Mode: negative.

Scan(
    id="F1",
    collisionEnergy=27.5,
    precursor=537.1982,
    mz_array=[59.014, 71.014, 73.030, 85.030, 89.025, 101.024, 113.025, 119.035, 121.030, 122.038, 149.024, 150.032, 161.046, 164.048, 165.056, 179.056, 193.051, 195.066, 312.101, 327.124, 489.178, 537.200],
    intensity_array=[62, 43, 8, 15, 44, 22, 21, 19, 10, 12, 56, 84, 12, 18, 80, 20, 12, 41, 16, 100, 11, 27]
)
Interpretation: [M-H]- of C26H34O12; a weak lead is COc1cc(C(O)C(COC2OC(CO)C(O)C(O)C2O)Oc2ccc(C=CCO)cc2OC)ccc1O or something close to it. Estimated probability 0.51.
Peaks:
59.014 = C2H3O2-
71.014 = C3H3O2-
73.030 = C3H5O2-
85.030 = C4H5O2-
89.025 = C3H5O3-
101.024 = C4H5O3-
113.025 = C5H5O3-
119.035 = C4H7O4-
121.030 = C7H5O2-
122.038 = C7H6O2-•
149.024 = C8H5O3-
150.032 = C8H6O3-•
161.046 = C6H9O5-
164.048 = C9H8O3-•
165.056 = C9H9O3-
179.056 = C6H11O6-
193.051 = C10H9O4-
195.066 = C10H11O4-
312.101 = C18H16O5-•
327.124 = C19H19O5-
489.178 = C25H29O10- loss of CH4O2
537.200 = C26H33O12- precursor

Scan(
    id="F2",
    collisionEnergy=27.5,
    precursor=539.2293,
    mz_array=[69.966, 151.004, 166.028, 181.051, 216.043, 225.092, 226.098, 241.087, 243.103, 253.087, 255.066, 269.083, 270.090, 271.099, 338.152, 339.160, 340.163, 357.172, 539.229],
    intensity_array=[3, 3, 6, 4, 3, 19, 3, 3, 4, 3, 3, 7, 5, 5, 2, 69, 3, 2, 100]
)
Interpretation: Formula candidates: C30H35O9- 0.83; C31H31N4O5- 0.09. The first would be C30H36O9 as [M-H]-. Under C30H35O9-: fragments: 339.160 C21H23O4-, 271.099 C16H15O4-, 269.083 C16H13O4-, 255.066 C15H11O4-, 243.103 C15H15O3-, 241.087 C15H13O3-, 225.092 C15H13O2-, 181.051 C9H9O4-. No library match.

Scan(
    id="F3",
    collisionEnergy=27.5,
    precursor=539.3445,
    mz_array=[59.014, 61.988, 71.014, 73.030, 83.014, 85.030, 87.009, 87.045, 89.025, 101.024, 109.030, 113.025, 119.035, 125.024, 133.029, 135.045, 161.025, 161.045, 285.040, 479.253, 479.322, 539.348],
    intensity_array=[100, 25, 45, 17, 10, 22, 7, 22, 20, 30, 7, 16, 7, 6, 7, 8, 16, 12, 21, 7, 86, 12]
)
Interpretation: Tentative composition C26H51O11-. Estimated probability 0.79.
Peaks:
59.014 = C2H3O2-
71.014 = C3H3O2-
73.030 = C3H5O2-
83.014 = C4H3O2-
85.030 = C4H5O2-
87.009 = C3H3O3-
87.045 = C4H7O2-
89.025 = C3H5O3-
101.024 = C4H5O3-
109.030 = C6H5O2-
113.025 = C5H5O3-
119.035 = C4H7O4-
125.024 = C6H5O3-
133.029 = C8H5O2-
135.045 = C8H7O2-
161.025 = C9H5O3-
161.045 = C6H9O5-
479.322 = C24H47O9- loss of C2H4O2
539.348 = C26H51O11- precursor

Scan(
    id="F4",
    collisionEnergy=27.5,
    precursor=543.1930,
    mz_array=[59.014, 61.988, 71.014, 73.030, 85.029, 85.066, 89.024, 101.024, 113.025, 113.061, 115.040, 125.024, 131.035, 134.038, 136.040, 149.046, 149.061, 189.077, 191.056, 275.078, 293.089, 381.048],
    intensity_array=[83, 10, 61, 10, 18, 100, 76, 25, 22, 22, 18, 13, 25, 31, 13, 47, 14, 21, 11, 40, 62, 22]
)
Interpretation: Tentative composition C21H35O16-. Estimated probability 0.89.
Peaks:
59.014 = C2H3O2-
71.014 = C3H3O2-
73.030 = C3H5O2-
85.029 = C4H5O2-
85.066 = C5H9O-
89.024 = C3H5O3-
101.024 = C4H5O3-
113.025 = C5H5O3-
113.061 = C6H9O2-
115.040 = C5H7O3-
125.024 = C6H5O3-
131.035 = C5H7O4-
134.038 = C8H6O2-•
149.046 = C5H9O5-
149.061 = C9H9O2-
189.077 = C8H13O5-
191.056 = C7H11O6-
275.078 = C11H15O8-
293.089 = C11H17O9-

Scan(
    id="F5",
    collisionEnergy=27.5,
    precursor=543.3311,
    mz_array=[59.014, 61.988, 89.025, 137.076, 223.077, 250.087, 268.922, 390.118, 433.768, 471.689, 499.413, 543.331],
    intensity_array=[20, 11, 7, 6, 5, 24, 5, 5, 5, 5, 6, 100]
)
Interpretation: By mass alone: 89.025 C3H5O3-, 59.014 C2H3O2-. Possible markers: 89.025 (lactate). No formula scored well. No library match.

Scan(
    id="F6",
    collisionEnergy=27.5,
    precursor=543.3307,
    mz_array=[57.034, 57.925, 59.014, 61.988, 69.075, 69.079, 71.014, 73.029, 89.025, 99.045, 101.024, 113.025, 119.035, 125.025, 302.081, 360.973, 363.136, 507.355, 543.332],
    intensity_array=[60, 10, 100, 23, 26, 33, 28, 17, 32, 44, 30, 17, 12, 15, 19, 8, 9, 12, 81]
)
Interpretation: Mass differences fit HCl to 507.355. By mass alone: 125.025 C6H5O3-, 113.025 C5H5O3-, 101.024 C4H5O3-, 99.045 C5H7O2-, 89.025 C3H5O3-, 73.029 C3H5O2-, 71.014 C3H3O2-, 59.014 C2H3O2-, 57.034 C3H5O-. Possible markers: 113.025 (hexuronic acid or hexose fragment), 89.025 (lactate). Formula candidates: C32H47O7- 0.15. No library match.

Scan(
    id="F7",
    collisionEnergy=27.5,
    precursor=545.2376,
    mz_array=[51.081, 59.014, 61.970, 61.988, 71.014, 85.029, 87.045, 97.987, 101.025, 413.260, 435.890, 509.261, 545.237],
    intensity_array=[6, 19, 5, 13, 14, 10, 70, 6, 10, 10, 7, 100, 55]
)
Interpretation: Mass differences fit HCl to 509.261. By mass alone: 101.025 C4H5O3-, 87.045 C4H7O2-, 85.029 C4H5O2-, 71.014 C3H3O2-, 59.014 C2H3O2-. No formula scored well. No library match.

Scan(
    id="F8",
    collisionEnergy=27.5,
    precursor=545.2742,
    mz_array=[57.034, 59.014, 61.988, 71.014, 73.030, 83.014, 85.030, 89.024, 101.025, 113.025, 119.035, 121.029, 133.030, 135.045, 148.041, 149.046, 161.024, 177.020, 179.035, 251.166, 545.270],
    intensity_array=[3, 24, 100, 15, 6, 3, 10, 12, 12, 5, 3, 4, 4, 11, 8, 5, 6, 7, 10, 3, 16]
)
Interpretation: By mass alone: 101.025 C4H5O3-, 89.024 C3H5O3-, 85.030 C4H5O2-, 73.030 C3H5O2-, 71.014 C3H3O2-, 59.014 C2H3O2-. No formula scored well. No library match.

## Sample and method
Source given for the study: Clematis chinensis
Mass spectrometer: Q Exactive
Study: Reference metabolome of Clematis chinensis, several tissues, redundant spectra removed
